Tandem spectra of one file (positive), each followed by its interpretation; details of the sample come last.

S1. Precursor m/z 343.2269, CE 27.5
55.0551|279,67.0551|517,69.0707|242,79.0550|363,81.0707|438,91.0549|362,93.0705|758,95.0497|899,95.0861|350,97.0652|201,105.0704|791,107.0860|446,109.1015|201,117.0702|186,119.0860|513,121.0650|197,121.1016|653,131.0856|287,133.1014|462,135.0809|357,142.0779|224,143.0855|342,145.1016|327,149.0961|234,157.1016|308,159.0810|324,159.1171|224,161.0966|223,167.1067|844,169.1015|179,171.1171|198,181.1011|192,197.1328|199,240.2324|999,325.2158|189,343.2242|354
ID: Ion formula C22H31O3+; adduct and structure open. Estimated probability 0.99.
Peaks: 55.0551 = C4H7+ | 67.0551 = C5H7+ | 69.0707 = C5H9+ | 79.0550 = C6H7+ | 81.0707 = C6H9+ | 91.0549 = C7H7+ | 93.0705 = C7H9+ | 95.0497 = C6H7O+ | 95.0861 = C7H11+ | 97.0652 = C6H9O+ | 105.0704 = C8H9+ | 107.0860 = C8H11+ | 109.1015 = C8H13+ | 117.0702 = C9H9+ | 119.0860 = C9H11+ | 121.0650 = C8H9O+ | 121.1016 = C9H13+ | 131.0856 = C10H11+ | 133.1014 = C10H13+ | 135.0809 = C9H11O+ | 142.0779 = C11H10+• | 143.0855 = C11H11+ | 145.1016 = C11H13+ | 149.0961 = C10H13O+ | 157.1016 = C12H13+ | 159.0810 = C11H11O+ | 159.1171 = C12H15+ | 161.0966 = C11H13O+ | 167.1067 = C10H15O2+ | 169.1015 = C13H13+ | 171.1171 = C13H15+ | 181.1011 = C14H13+ | 197.1328 = C15H17+ | 343.2242 = C22H31O3+ (precursor)

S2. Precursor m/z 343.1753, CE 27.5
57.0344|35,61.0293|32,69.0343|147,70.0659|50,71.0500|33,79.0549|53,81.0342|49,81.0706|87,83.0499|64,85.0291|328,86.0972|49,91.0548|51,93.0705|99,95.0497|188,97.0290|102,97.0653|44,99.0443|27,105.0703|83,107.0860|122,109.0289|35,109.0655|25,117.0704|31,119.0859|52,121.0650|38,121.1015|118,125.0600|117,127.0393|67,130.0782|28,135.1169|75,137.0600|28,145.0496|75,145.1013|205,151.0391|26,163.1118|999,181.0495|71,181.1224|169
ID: Ion C17H27O7+, likely [M+H]+ of C17H26O7; structure open. Estimated probability 0.75.
Candidates for C17H26O7 [M+H]+, with the chance of each: Jasmolone glucoside, CCC=CCC1=C(C)C(OC2OC(CO)C(O)C(O)C2O)CC1=O (0.13) | none of these (0.87)
Peaks: 69.0343 = C4H5O+ | 79.0549 = C6H7+ | 81.0342 = C5H5O+ | 81.0706 = C6H9+ | 83.0499 = C5H7O+ | 85.0291 = C4H5O2+ | 91.0548 = C7H7+ | 93.0705 = C7H9+ | 95.0497 = C6H7O+ | 97.0290 = C5H5O2+ | 97.0653 = C6H9O+ | 105.0703 = C8H9+ | 107.0860 = C8H11+ | 119.0859 = C9H11+ | 121.1015 = C9H13+ | 125.0600 = C7H9O2+ | 127.0393 = C6H7O3+ | 135.1169 = C10H15+ | 145.0496 = C6H9O4+ | 145.1013 = C11H13+ | 163.1118 = C11H15O+ | 181.0495 = C9H9O4+ | 181.1224 = C11H17O2+

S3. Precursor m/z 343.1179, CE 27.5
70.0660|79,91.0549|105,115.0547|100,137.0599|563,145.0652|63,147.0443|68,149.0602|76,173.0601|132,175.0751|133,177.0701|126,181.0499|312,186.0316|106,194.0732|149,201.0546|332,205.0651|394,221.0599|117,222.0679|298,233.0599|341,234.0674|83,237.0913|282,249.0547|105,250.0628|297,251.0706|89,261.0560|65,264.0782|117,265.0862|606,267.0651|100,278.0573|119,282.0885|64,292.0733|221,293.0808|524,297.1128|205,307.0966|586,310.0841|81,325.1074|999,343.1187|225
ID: [M+H]+ of C19H18O6; a weak lead is Decarboxylated 8,5'-diferulic acid, COc1cc(C=Cc2cc(C=CC(=O)O)cc(OC)c2O)ccc1O or something close to it. Estimated probability 0.55.
Candidates for C19H18O6 [M+H]+, with the chance of each: Decarboxylated 8,5'-diferulic acid, COc1cc(C=Cc2cc(C=CC(=O)O)cc(OC)c2O)ccc1O (0.09) | COc1cc(C=Cc2cc(O)c(OC)cc2C=CC(=O)O)ccc1O (0.09) | none of these (0.82)
Peaks: 91.0549 = C7H7+ | 115.0547 = C9H7+ | 137.0599 = C8H9O2+ | 145.0652 = C10H9O+ | 147.0443 = C9H7O2+ | 149.0602 = C9H9O2+ | 173.0601 = C11H9O2+ | 175.0751 = C11H11O2+ | 177.0701 = C14H9+ | 181.0499 = C9H9O4+ | 186.0316 = C11H6O3+• | 194.0732 = C14H10O+• | 201.0546 = C12H9O3+ | 205.0651 = C15H9O+ | 221.0599 = C15H9O2+ | 222.0679 = C15H10O2+• | 233.0599 = C16H9O2+ | 237.0913 = C16H13O2+ | 249.0547 = C16H9O3+ | 250.0628 = C16H10O3+• | 251.0706 = C16H11O3+ | 261.0560 = C17H9O3+ | 264.0782 = C17H12O3+• | 265.0862 = C17H13O3+ | 267.0651 = C16H11O4+ | 278.0573 = C17H10O4+• | 292.0733 = C18H12O4+• | 293.0808 = C18H13O4+ | 297.1128 = C18H17O4+ | 307.0966 = C19H15O4+ | 325.1074 = C19H17O5+ | 343.1187 = C19H19O6+ (precursor)

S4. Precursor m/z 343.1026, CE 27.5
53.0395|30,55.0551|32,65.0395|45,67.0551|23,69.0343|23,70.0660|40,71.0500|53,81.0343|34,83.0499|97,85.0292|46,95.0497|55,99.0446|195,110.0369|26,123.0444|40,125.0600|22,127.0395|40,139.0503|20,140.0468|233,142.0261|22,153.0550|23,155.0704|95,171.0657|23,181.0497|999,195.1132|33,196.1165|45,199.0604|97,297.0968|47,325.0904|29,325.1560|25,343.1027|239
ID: [M+H-H2O]+ of C15H20O10; a weak lead is COc1cc(C(=O)OCC2OC(O)C(O)C(O)C2O)cc(OC)c1O or something close to it. Likely class: Tannins. Estimated probability 0.55.
Candidates for C15H20O10 [M+H-H2O]+, with the chance of each: COc1cc(C(=O)OCC2OC(O)C(O)C(O)C2O)cc(OC)c1O (0.55) | Benzoic acid + 1O, 2MeO, O-Hex, COc1cc(C(=O)OC2OC(CO)C(O)C(O)C2O)cc(OC)c1O (0.05) | none of these (0.40)
Peaks: 65.0395 = C5H5+ | 71.0500 = C4H7O+ | 83.0499 = C5H7O+ | 85.0292 = C4H5O2+ | 95.0497 = C6H7O+ | 99.0446 = C5H7O2+ | 123.0444 = C7H7O2+ | 127.0395 = C6H7O3+ | 140.0468 = C7H8O3+• | 155.0704 = C8H11O3+ | 181.0497 = C9H9O4+ | 199.0604 = C9H11O5+ | 297.0968 = C14H17O7+ | 343.1027 = C15H19O9+ (precursor)

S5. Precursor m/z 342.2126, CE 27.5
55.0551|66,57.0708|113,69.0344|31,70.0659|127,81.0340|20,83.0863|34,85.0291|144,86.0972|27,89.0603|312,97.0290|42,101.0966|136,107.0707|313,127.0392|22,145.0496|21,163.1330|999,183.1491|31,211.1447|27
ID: Likely CCCCOCCOCCOC1OC(CO)C(O)C(O)C1O or a close isomer (C14H28O8, [M+NH4]+). Likely class: Organooxygen compounds. Estimated probability 0.73.
Candidates for C14H28O8 [M+NH4]+, with the chance of each: CCCCOCCOCCOC1OC(CO)C(O)C(O)C1O (0.73) | none of these (0.27)
Peaks: 55.0551 = C4H7+ | 57.0708 = C4H9+ | 85.0291 = C4H5O2+ | 89.0603 = C4H9O2+ | 97.0290 = C5H5O2+ | 101.0966 = C6H13O+ | 107.0707 = C4H11O3+ | 163.1330 = C8H19O3+

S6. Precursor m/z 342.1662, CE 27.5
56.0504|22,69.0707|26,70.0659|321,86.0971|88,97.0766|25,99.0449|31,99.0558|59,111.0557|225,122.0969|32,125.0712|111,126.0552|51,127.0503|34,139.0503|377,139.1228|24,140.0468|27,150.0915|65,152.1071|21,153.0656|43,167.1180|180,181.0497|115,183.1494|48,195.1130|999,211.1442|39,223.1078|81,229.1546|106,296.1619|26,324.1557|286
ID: Ion C15H24N3O6+, likely [M+H]+ of C15H23N3O6; structure open. Likely class: Carboxylic acids and derivatives. Estimated probability 0.88.
Peaks: 70.0659 = C4H8N+ | 86.0971 = C5H12N+ | 99.0558 = C4H7N2O+ | 111.0557 = C5H7N2O+ | 125.0712 = C6H9N2O+ | 126.0552 = C6H8NO2+ | 139.0503 = C6H7N2O2+ | 150.0915 = C9H12NO+ | 153.0656 = C7H9N2O2+ | 167.1180 = C9H15N2O+ | 181.0497 = C9H9O4+ | 183.1494 = C10H19N2O+ | 195.1130 = C10H15N2O2+ | 223.1078 = C11H15N2O3+ | 229.1546 = C11H21N2O3+ | 324.1557 = C15H22N3O5+

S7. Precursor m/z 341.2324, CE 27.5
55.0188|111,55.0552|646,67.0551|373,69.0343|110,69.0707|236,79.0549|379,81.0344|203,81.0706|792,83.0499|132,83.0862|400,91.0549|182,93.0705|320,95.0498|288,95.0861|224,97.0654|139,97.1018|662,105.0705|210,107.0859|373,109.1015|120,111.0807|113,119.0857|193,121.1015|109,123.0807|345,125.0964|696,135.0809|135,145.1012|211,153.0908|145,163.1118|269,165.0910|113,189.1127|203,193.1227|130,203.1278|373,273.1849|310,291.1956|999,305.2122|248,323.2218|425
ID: A weak lead: FA 18:3;O3 methyl ester, C19H32O5, [M+H]+. Estimated probability 0.55.
Peaks: 55.0188 = C3H3O+ | 55.0552 = C4H7+ | 67.0551 = C5H7+ | 69.0343 = C4H5O+ | 69.0707 = C5H9+ | 79.0549 = C6H7+ | 81.0344 = C5H5O+ | 81.0706 = C6H9+ | 83.0499 = C5H7O+ | 83.0862 = C6H11+ | 91.0549 = C7H7+ | 93.0705 = C7H9+ | 95.0498 = C6H7O+ | 95.0861 = C7H11+ | 97.0654 = C6H9O+ | 97.1018 = C7H13+ | 105.0705 = C8H9+ | 107.0859 = C8H11+ | 109.1015 = C8H13+ | 111.0807 = C7H11O+ | 119.0857 = C9H11+ | 121.1015 = C9H13+ | 123.0807 = C8H11O+ | 125.0964 = C8H13O+ | 135.0809 = C9H11O+ | 145.1012 = C11H13+ | 153.0908 = C9H13O2+ | 163.1118 = C11H15O+ | 165.0910 = C10H13O2+ | 189.1127 = C9H17O4+ | 193.1227 = C12H17O2+ | 203.1278 = C10H19O4+ | 273.1849 = C18H25O2+ | 291.1956 = C18H27O3+ | 305.2122 = C19H29O3+ | 323.2218 = C19H31O4+

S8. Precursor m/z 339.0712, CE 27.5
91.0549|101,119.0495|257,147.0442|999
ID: Ion C15H15O9+, likely [M+H]+ of C15H14O9; structure open. Estimated probability 0.89.
Candidates, with the chance of each: 2-O-acetyl-trans-coutaric acid, CC(=O)OC(C(=O)O)C(OC(=O)C=Cc1ccc(O)cc1)C(=O)O as [M+H]+ (0.08) | Coumaroyl + C6H9O8, O=C(C=Cc1ccc(O)cc1)OC(C(=O)O)C(O)C(O)C(O)C(=O)O as [M+H-H2O]+ (0.04) | none of these (0.88)
Peaks: 91.0549 = C7H7+ | 119.0495 = C8H7O+ | 147.0442 = C9H7O2+

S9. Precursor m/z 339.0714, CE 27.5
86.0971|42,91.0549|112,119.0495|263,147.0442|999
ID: Ion C15H15O9+, likely [M+H]+ of C15H14O9; structure open. Estimated probability 0.89.
Candidates, with the chance of each: 2-O-acetyl-trans-coutaric acid, CC(=O)OC(C(=O)O)C(OC(=O)C=Cc1ccc(O)cc1)C(=O)O as [M+H]+ (0.08) | Coumaroyl + C6H9O8, O=C(C=Cc1ccc(O)cc1)OC(C(=O)O)C(O)C(O)C(O)C(=O)O as [M+H-H2O]+ (0.04) | none of these (0.88)
Peaks: 91.0549 = C7H7+ | 119.0495 = C8H7O+ | 147.0442 = C9H7O2+

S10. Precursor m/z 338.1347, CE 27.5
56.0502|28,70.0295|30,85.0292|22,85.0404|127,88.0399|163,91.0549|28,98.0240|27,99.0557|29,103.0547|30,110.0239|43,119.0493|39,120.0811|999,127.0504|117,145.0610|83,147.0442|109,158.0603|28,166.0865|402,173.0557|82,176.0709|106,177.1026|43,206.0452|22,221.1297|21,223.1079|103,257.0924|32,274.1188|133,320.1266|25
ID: [M+H]+ of C15H19N3O6; a weak lead is Asp-Gly-Phe, NC(CC(=O)O)C(=O)NCC(=O)NC(Cc1ccccc1)C(=O)O or something close to it. Estimated probability 0.59.
Candidates for C15H19N3O6 [M+H]+, with the chance of each: Asp-Gly-Phe, NC(CC(=O)O)C(=O)NCC(=O)NC(Cc1ccccc1)C(=O)O (0.59) | none of these (0.41)
Peaks: 85.0404 = C3H5N2O+ | 88.0399 = C3H6NO2+ | 110.0239 = C5H4NO2+ | 120.0811 = C8H10N+ | 127.0504 = C5H7N2O2+ | 145.0610 = C5H9N2O3+ | 147.0442 = C9H7O2+ | 166.0865 = C9H12NO2+ | 173.0557 = C6H9N2O4+ | 176.0709 = C10H10NO2+ | 177.1026 = C10H13N2O+ | 223.1079 = C11H15N2O3+ | 274.1188 = C14H16N3O3+

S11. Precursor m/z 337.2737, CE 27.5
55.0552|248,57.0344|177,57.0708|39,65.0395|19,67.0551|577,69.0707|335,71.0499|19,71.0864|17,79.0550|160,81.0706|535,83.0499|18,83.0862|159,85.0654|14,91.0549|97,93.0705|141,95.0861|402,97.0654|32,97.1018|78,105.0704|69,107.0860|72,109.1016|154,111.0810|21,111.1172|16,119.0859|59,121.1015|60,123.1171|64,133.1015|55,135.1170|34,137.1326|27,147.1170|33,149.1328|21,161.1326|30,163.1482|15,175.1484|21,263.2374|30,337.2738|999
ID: Probably MG 18:2, C21H38O4, as [M+H-H2O]+. Estimated probability 0.70.
Peaks: 55.0552 = C4H7+ | 57.0344 = C3H5O+ | 57.0708 = C4H9+ | 67.0551 = C5H7+ | 69.0707 = C5H9+ | 79.0550 = C6H7+ | 81.0706 = C6H9+ | 83.0862 = C6H11+ | 91.0549 = C7H7+ | 93.0705 = C7H9+ | 95.0861 = C7H11+ | 97.0654 = C6H9O+ | 97.1018 = C7H13+ | 105.0704 = C8H9+ | 107.0860 = C8H11+ | 109.1016 = C8H13+ | 119.0859 = C9H11+ | 121.1015 = C9H13+ | 123.1171 = C9H15+ | 133.1015 = C10H13+ | 135.1170 = C10H15+ | 137.1326 = C10H17+ | 147.1170 = C11H15+ | 161.1326 = C12H17+ | 263.2374 = C18H31O+ | 337.2738 = C21H37O3+ (precursor)

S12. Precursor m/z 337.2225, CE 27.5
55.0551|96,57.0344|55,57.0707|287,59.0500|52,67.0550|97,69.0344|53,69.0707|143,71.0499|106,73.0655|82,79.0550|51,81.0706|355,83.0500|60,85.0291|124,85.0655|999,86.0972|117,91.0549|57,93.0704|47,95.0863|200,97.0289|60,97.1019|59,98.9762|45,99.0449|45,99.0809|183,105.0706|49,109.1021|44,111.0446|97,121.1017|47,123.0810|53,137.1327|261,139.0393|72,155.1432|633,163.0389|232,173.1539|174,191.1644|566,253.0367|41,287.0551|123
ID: Precursor loses C6H10O4 to 191.1644. Small ions: 173.1539 C10H21O2+, 155.1432 C10H19O+, 137.1327 C10H17+, 123.0810 C8H11O+, 111.0446 C6H7O2+, 99.0809 C6H11O+, 97.1019 C7H13+, 97.0289 C5H5O2+, 95.0863 C7H11+, 91.0549 C7H7+, 86.0972 C5H12N+, 85.0655 C5H9O+, 85.0291 C4H5O2+. No confident formula. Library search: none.

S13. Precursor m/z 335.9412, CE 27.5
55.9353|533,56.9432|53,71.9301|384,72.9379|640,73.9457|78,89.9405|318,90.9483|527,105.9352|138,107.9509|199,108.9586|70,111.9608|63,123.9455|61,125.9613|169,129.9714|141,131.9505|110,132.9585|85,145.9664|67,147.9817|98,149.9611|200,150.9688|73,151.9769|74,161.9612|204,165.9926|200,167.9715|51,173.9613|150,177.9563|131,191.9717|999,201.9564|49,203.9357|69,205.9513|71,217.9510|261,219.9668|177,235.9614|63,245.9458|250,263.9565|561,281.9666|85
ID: Likely inorganic or metal-containing ion. Estimated probability 0.80.

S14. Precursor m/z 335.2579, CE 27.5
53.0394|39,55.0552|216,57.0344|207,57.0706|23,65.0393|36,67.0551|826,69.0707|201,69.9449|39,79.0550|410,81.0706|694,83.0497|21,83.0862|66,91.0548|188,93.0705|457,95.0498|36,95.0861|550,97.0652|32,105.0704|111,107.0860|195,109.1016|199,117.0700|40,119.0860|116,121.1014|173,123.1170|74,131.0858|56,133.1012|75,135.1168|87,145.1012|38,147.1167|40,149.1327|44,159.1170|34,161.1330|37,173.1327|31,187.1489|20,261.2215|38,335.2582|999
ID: A weak lead: MG 18:3, C21H36O4, [M+H-H2O]+. Estimated probability 0.60.
Peaks: 53.0394 = C4H5+ | 55.0552 = C4H7+ | 57.0344 = C3H5O+ | 65.0393 = C5H5+ | 67.0551 = C5H7+ | 69.0707 = C5H9+ | 79.0550 = C6H7+ | 81.0706 = C6H9+ | 83.0862 = C6H11+ | 91.0548 = C7H7+ | 93.0705 = C7H9+ | 95.0498 = C6H7O+ | 95.0861 = C7H11+ | 105.0704 = C8H9+ | 107.0860 = C8H11+ | 109.1016 = C8H13+ | 117.0700 = C9H9+ | 119.0860 = C9H11+ | 121.1014 = C9H13+ | 123.1170 = C9H15+ | 131.0858 = C10H11+ | 133.1012 = C10H13+ | 135.1168 = C10H15+ | 145.1012 = C11H13+ | 147.1167 = C11H15+ | 149.1327 = C11H17+ | 159.1170 = C12H15+ | 161.1330 = C12H17+ | 261.2215 = C18H29O+ | 335.2582 = C21H35O3+ (precursor)

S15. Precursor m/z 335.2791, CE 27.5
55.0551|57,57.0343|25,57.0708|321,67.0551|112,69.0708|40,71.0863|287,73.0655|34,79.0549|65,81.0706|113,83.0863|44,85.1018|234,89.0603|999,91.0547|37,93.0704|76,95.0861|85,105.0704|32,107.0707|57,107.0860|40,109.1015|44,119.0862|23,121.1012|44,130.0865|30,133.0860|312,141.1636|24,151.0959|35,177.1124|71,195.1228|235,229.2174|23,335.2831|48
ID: [M+H]+ of C18H38O5; a weak lead is 2-[2-[2-(2-decoxyethoxy)ethoxy]ethoxy]ethanol, CCCCCCCCCCOCCOCCOCCOCCO or something close to it. Likely class: Organooxygen compounds. Estimated probability 0.67.
Candidates for C18H38O5 [M+H]+, with the chance of each: 2-[2-[2-(2-decoxyethoxy)ethoxy]ethoxy]ethanol, CCCCCCCCCCOCCOCCOCCOCCO (0.67) | none of these (0.33)
Peaks: 55.0551 = C4H7+ | 57.0708 = C4H9+ | 67.0551 = C5H7+ | 69.0708 = C5H9+ | 71.0863 = C5H11+ | 79.0549 = C6H7+ | 81.0706 = C6H9+ | 83.0863 = C6H11+ | 85.1018 = C6H13+ | 93.0704 = C7H9+ | 95.0861 = C7H11+ | 107.0707 = C4H11O3+ | 107.0860 = C8H11+ | 109.1015 = C8H13+ | 121.1012 = C9H13+ | 195.1228 = C8H19O5+ | 335.2831 = C18H39O5+ (precursor)

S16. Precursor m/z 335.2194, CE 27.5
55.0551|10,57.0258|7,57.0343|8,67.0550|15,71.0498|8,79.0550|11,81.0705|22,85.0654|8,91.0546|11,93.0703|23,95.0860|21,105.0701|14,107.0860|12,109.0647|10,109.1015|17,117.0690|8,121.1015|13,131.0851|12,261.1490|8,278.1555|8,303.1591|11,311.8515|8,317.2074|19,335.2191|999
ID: Ion formula probably C18H32NaO4+. Estimated probability 0.61.
Peaks: 55.0551 = C4H7+ | 57.0343 = C3H5O+ | 67.0550 = C5H7+ | 71.0498 = C4H7O+ | 79.0550 = C6H7+ | 81.0705 = C6H9+ | 85.0654 = C5H9O+ | 91.0546 = C7H7+ | 93.0703 = C7H9+ | 95.0860 = C7H11+ | 105.0701 = C8H9+ | 107.0860 = C8H11+ | 109.0647 = C7H9O+ | 109.1015 = C8H13+ | 121.1015 = C9H13+ | 131.0851 = C10H11+ | 335.2191 = C18H32NaO4+ (precursor)

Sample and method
Source given for the study: Begonia cucullata
Acquired on: Q Exactive
Project: Reference metabolome of Begonia cucullata, several tissues, redundant spectra removed
